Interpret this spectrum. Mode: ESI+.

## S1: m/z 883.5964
[57.0703 Th / 223 "C4H9+", 71.0860 Th / 262 "C5H11+", 72.0891 Th / 50, 81.0700 Th / 178 "C6H9+", 85.1013 Th / 55 "C6H13+", 87.0441 Th / 140 "C4H7O2+", 89.0597 Th / 430 "C4H9O2+", 91.0640 Th / 59, 93.0698 Th / 77 "C7H9+", 95.0858 Th / 87 "C7H11+", 97.1010 Th / 53 "C7H13+", 105.0698 Th / 88 "C8H9+", 107.0855 Th / 73 "C8H11+", 109.1012 Th / 83 "C8H13+", 111.0801 Th / 65 "C7H11O+", 117.0909 Th / 53 "C6H13O2+", 121.1007 Th / 52, 123.0803 Th / 58, 125.0961 Th / 207, 133.0858 Th / 232, 133.1009 Th / 52, 134.0886 Th / 59, 135.1164 Th / 53 "C10H15+", 151.1120 Th / 65 "C10H15O+", 163.1116 Th / 79 "C11H15O+", 189.1109 Th / 50 "C9H17O4+", 227.1283 Th / 161 "C12H19O4+", 883.5980 Th / 999 "C43H88NaO16+ (precursor)"]
ID: Likely formula C43H88O16 ([M+Na]+, ion C43H88NaO16+). This ion alone may not settle the call. (p = 0.75). RT = 273 s

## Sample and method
Species: Homo sapiens
Mass spectrometer: Q Exactive
Method: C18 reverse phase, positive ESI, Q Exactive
Time: day 2
Material: oral cavity swab
Extract: ethanol-water (9:1)
Tags: SEED, untargeted metabolomics, fecal
Repository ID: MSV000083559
